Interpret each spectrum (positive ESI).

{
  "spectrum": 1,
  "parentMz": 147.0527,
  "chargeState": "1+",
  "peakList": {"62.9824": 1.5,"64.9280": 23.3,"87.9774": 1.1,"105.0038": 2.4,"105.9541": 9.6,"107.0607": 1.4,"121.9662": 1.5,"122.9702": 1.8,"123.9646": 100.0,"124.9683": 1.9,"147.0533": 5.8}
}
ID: Reads as inorganic or metal-containing ion. Eluted at 5.8 min.

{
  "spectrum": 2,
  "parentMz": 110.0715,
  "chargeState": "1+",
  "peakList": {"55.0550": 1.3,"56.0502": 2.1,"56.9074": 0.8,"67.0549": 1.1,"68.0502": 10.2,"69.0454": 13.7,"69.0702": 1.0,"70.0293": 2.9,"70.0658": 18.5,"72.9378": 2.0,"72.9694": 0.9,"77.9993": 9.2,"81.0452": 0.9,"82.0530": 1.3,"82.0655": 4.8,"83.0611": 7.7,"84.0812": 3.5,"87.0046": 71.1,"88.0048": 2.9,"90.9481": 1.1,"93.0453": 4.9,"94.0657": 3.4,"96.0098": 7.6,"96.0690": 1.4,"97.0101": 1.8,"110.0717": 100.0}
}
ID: C5H8N3+; most likely C5H7N3 as [M+H]+. No structure assigned. Eluted at 2.7 min.

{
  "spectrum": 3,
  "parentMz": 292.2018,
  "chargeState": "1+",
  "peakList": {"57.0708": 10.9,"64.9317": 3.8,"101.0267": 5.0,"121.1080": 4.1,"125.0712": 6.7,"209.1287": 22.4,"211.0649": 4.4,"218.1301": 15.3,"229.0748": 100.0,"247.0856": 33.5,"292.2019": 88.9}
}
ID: Fragments with one fitting formula: 125.0712 C6H9N2O+, 57.0708 C4H9+. Eluted at 10.1 min.

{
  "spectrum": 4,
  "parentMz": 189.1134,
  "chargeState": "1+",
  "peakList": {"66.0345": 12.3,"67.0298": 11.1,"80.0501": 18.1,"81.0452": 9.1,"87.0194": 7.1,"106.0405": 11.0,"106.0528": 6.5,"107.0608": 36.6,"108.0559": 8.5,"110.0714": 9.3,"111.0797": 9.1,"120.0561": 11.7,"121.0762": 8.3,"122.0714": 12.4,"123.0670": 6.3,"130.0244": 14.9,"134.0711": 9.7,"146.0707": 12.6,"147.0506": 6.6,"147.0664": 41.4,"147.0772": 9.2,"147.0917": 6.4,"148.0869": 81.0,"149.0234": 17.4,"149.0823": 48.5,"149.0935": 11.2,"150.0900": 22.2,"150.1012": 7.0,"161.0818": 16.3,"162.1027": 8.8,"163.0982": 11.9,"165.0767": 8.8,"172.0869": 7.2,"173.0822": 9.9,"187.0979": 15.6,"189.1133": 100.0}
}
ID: Best ion formula, uncertain: C10H13N4+. This spectrum alone may not be enough to confirm it. Eluted at 3.7 min.
Peaks:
- 66.0345 = C4H4N+ (loss of C6H9N3)
- 67.0298 = C3H3N2+ (loss of C7H10N2)
- 80.0501 = C5H6N+ (loss of C5H7N3)
- 81.0452 = C4H5N2+ (loss of C6H8N2)
- 106.0405 = C5H4N3+ (loss of C5H9N)
- 107.0608 = C6H7N2+ (loss of C4H6N2)
- 108.0559 = C5H6N3+ (loss of C5H7N)
- 110.0714 = C5H8N3+ (loss of C5H5N)
- 120.0561 = C6H6N3+ (loss of C4H7N)
- 121.0762 = C7H9N2+ (loss of C3H4N2)
- 122.0714 = C6H8N3+ (loss of C4H5N)
- 123.0670 = C5H7N4+ (loss of C5H6)
- 134.0711 = C7H8N3+ (loss of C3H5N)
- 147.0664 = C7H7N4+ (loss of C3H6)
- 147.0917 = C9H11N2+ (loss of CH2N2)
- 148.0869 = C8H10N3+ (loss of C2H3N)
- 149.0823 = C7H9N4+ (loss of C3H4)
- 150.0900 = C7H10N4+•
- 162.1027 = C9H12N3+ (loss of HCN)
- 163.0982 = C8H11N4+ (loss of C2H2)
- 172.0869 = C10H10N3+ (loss of NH3)
- 173.0822 = C9H9N4+ (loss of CH4)
- 189.1133 = C10H13N4+ precursor

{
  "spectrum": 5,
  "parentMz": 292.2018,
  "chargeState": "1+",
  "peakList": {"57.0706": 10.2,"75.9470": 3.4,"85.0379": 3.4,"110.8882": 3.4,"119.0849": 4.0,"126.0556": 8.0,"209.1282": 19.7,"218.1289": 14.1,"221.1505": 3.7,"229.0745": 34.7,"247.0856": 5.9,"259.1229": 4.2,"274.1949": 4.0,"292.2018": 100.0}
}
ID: Fragments with one fitting formula: 126.0556 C6H8NO2+, 57.0706 C4H9+. Eluted at 2.1 min.

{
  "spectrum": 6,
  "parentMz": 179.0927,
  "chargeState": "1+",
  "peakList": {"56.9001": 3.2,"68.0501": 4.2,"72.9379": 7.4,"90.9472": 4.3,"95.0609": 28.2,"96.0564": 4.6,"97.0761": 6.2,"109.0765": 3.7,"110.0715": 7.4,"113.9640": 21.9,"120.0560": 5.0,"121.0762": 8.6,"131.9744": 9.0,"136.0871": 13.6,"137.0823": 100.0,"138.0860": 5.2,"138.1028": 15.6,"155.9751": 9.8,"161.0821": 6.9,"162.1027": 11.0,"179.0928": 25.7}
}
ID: Best ion formula, uncertain: C8H11N4O+. Eluted at 5.3 min.
Peaks:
- 68.0501 = C4H6N+ (loss of C4H5N3O)
- 95.0609 = C5H7N2+ (loss of C3H4N2O)
- 96.0564 = C4H6N3+ (loss of C4H5NO)
- 97.0761 = C5H9N2+ (loss of C3H2N2O)
- 110.0715 = C5H8N3+ (loss of C3H3NO)
- 120.0560 = C6H6N3+ (loss of C2H5NO)
- 121.0762 = C7H9N2+ (loss of CH2N2O)
- 136.0871 = C7H10N3+ (loss of HNCO)
- 137.0823 = C6H9N4+ (loss of C2H2O)
- 161.0821 = C8H9N4+ (loss of H2O)
- 179.0928 = C8H11N4O+ precursor

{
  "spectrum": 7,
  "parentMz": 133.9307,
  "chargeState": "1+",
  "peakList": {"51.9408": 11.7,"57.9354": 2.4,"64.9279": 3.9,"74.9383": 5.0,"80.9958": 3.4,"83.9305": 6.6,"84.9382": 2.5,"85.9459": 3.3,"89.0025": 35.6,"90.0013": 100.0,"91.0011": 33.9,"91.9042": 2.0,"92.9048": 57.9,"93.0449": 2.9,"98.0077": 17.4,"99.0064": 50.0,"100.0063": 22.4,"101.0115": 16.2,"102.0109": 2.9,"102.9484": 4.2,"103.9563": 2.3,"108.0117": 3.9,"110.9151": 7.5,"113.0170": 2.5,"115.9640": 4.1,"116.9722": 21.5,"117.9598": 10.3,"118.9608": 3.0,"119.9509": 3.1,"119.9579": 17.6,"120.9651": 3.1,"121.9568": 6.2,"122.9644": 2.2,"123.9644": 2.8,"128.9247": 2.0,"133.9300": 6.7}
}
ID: Reads as inorganic or metal-containing ion. Eluted at 14.0 min.

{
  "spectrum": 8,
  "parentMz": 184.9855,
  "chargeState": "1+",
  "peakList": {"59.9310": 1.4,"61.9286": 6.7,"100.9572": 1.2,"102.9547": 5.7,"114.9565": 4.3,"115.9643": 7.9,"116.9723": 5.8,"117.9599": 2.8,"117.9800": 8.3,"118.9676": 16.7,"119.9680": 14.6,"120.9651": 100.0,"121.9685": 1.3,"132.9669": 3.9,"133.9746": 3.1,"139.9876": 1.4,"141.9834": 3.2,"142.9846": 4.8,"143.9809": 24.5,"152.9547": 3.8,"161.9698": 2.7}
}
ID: Reads as inorganic or metal-containing ion. Eluted at 6.0 min.

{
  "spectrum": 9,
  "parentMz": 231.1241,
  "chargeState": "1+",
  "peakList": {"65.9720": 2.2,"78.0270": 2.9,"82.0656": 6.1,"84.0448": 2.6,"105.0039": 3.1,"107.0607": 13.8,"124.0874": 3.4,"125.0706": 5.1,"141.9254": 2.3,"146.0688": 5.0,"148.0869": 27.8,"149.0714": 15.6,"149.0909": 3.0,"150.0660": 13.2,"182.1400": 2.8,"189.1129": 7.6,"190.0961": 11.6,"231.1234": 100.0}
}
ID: Fragments with one fitting formula: 148.0869 C8H10N3+, 124.0874 C6H10N3+, 107.0607 C6H7N2+, 84.0448 C4H6NO+, 82.0656 C5H8N+. Formula candidates: C12H15N4O+, score 0.39. Eluted at 5.7 min.

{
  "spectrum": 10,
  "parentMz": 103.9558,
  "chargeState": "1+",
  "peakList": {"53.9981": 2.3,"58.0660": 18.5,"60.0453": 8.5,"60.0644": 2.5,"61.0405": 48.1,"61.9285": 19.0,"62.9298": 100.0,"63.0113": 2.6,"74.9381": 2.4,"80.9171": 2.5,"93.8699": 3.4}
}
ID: Not annotated. Eluted at 6.0 min.

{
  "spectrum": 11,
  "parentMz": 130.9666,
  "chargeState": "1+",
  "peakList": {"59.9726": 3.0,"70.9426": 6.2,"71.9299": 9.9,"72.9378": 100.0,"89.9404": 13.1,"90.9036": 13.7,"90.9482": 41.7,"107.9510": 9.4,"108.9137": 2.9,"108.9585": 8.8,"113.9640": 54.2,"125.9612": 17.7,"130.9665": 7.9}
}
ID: Reads as inorganic or metal-containing ion. Eluted at 15.8 min.

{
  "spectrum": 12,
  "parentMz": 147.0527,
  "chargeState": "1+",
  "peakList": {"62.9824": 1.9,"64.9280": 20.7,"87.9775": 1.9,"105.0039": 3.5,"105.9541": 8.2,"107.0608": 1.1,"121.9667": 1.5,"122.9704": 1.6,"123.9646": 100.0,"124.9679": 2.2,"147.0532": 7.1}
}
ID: Reads as inorganic or metal-containing ion. Eluted at 13.8 min.

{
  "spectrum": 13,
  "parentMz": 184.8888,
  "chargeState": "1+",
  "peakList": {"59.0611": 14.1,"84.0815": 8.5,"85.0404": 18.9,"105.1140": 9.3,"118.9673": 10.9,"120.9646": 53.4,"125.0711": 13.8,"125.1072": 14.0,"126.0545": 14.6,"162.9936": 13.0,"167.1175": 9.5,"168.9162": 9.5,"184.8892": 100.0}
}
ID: Unassigned. Eluted at 13.8 min.

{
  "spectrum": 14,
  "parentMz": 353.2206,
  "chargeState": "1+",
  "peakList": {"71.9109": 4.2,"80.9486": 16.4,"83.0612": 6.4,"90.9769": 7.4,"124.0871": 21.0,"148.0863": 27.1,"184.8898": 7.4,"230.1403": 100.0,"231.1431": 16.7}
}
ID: Fragments with one fitting formula: 124.0871 C6H10N3+, 83.0612 C4H7N2+. Eluted at 13.9 min.

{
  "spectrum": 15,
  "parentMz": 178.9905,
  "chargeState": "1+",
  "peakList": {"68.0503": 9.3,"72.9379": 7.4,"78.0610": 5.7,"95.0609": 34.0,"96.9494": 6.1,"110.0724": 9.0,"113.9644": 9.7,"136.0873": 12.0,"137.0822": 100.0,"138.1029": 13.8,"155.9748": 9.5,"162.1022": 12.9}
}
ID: No confident match or formula. Eluted at 5.6 min.

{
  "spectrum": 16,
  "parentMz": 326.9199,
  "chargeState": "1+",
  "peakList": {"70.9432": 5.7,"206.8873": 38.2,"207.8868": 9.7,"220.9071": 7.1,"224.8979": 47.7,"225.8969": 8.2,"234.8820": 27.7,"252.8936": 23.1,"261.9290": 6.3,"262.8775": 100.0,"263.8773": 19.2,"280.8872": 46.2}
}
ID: Reads as inorganic or metal-containing ion. Eluted at 6.3 min.

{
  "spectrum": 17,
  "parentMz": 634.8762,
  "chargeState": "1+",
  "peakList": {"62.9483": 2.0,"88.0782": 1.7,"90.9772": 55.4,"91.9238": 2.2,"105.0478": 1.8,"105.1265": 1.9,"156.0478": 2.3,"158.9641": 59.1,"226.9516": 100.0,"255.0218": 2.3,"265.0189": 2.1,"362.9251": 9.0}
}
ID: Reads as inorganic or metal-containing ion. Eluted at 5.9 min.

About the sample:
MS platform: Q Exactive
Run details: method: C18 RP UHPLC, Q Exactive, positive mode; run type: blank
Title: Lab Serum Samples 11122019
Accession: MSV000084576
